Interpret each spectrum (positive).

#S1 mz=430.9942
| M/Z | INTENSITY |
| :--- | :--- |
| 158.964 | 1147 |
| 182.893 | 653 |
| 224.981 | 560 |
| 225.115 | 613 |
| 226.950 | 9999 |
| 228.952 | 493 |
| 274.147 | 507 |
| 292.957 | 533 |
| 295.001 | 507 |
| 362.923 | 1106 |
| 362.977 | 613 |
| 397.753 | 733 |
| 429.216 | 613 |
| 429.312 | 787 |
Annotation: Likely inorganic or metal-containing ion. Confidence 0.65. tR 9.9 min.

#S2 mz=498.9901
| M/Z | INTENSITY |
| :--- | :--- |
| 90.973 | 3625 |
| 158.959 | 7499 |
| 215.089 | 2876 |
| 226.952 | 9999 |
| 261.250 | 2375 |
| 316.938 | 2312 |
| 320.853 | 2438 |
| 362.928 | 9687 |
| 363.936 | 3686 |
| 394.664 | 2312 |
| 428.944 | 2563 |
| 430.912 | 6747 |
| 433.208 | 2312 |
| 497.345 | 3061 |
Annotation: Likely inorganic or metal-containing ion. Confidence 0.65. tR 10.0 min.

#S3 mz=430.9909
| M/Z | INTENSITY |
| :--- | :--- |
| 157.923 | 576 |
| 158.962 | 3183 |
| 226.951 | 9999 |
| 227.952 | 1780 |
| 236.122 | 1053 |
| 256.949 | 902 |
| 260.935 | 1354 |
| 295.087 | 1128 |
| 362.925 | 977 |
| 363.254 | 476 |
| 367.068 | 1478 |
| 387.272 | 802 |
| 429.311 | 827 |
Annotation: Likely inorganic or metal-containing ion. Confidence 0.65. tR 10.0 min.

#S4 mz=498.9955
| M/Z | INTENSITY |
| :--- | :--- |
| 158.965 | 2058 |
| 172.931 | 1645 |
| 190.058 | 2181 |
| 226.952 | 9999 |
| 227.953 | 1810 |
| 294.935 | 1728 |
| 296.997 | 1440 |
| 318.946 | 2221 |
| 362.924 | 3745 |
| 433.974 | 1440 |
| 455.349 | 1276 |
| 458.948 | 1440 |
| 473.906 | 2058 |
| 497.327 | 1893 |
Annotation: Likely inorganic or metal-containing ion. Confidence 0.65. tR 10.1 min.

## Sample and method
Study organism: Homo sapiens
MS platform: maXis
Project: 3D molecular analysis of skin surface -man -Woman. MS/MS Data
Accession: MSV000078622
